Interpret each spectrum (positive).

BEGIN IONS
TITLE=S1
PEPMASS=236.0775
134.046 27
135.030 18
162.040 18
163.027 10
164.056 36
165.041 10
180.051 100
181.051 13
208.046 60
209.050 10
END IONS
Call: C9H10N5O3+; most likely C9H9N5O3 as [M+H]+. No structure assigned. RT = 2.3 min

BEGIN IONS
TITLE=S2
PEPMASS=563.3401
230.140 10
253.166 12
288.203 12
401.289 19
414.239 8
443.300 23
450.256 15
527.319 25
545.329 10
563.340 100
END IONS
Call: Best ion formula, uncertain: C24H47N6O9+. Estimated probability 0.69. RT = 3.2 min.
Fragment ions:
563.340 = C24H47N6O9+ (precursor)
545.329 = C24H45N6O8+ (loss of H2O)
527.319 = C24H43N6O7+ (loss of 2 H2O)
450.256 = C18H36N5O8+
414.239 = C23H32N3O4+
401.289 = C18H37N6O4+
288.203 = C12H26N5O3+

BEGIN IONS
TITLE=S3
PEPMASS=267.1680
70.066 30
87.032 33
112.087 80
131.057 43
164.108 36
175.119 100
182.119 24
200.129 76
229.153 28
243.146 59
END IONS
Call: Not annotated. RT = 3.2 min

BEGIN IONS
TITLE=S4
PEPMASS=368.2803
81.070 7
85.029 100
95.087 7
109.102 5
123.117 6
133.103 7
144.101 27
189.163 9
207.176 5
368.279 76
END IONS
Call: Best ion formula, uncertain: C21H38NO4+. This spectrum alone may not be enough to confirm it. Estimated probability 0.66. RT = 6.1 min.
Fragment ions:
368.279 = C21H38NO4+ (precursor)
144.101 = C7H14NO2+
123.117 = C9H15+
85.029 = C4H5O2+
81.070 = C6H9+

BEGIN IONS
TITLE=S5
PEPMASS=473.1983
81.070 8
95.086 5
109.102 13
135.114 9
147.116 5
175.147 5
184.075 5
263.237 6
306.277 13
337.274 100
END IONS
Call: Small ions: 109.102 C8H13+, 81.070 C6H9+. RT = 6.7 min

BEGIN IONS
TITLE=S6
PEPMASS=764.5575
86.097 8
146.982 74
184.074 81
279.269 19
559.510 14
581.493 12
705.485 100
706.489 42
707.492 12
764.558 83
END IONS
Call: Best ion formula, uncertain: C42H80NNaO7P+. Estimated probability 0.64. RT = 8.6 min.
Fragment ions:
764.558 = C42H80NNaO7P+ (precursor)
705.485 = C39H71NaO7P+ (loss of C3H9N)
279.269 = C19H35O+
146.982 = C2H5NaO4P+
86.097 = C5H12N+

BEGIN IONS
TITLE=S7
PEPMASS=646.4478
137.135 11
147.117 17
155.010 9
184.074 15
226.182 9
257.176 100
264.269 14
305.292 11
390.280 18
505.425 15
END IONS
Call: Small ions: 147.117 C11H15+. RT = 8.7 min

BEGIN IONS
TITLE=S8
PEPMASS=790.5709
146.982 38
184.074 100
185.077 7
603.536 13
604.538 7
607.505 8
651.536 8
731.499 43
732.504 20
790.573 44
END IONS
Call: Best ion formula, uncertain: C44H82NNaO7P+. Estimated probability 0.74. RT = 9.5 min.
Fragment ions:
790.573 = C44H82NNaO7P+ (precursor)
731.499 = C41H73NaO7P+ (loss of C3H9N)
146.982 = C2H5NaO4P+

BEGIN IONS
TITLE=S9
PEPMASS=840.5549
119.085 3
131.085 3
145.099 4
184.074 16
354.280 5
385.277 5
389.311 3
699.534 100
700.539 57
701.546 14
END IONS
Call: Composition C49H79NO8P+; not identified further. RT = 10.7 min

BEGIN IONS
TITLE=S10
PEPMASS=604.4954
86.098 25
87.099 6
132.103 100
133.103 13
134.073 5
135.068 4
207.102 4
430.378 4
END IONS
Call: Best ion formula, uncertain: C37H66NO5+. Estimated probability 0.51. RT = 11.5 min.
Fragment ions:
132.103 = C6H14NO2+

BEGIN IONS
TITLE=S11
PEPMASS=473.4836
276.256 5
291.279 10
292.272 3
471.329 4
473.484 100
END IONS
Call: Best ion formula, uncertain: C32H61N2+. Estimated probability 0.71. RT = 12.0 min.
Fragment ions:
473.484 = C32H61N2+ (precursor)
291.279 = C19H35N2+
276.256 = C18H32N2+•

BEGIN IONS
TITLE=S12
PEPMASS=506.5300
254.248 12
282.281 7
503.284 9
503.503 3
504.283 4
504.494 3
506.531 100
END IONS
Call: Best ion formula, uncertain: C34H68NO+. RT = 12.3 min

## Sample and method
Source given for the study: food metagenome
Mass spectrometer: maXis
Run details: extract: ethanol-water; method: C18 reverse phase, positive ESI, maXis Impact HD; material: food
Study: GFOP - Food - Plate1-26;28
MassIVE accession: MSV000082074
